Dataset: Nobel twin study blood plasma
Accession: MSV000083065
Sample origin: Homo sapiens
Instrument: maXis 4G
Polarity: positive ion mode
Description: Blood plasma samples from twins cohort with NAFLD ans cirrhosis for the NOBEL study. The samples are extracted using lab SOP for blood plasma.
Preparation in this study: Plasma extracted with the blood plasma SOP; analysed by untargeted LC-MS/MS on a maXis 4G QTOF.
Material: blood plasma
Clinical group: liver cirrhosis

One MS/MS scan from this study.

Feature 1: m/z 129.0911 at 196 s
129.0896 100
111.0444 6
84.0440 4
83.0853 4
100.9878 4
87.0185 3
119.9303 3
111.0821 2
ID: Likely formula C7H12O2 ([M+H]+, ion C7H13O2+).
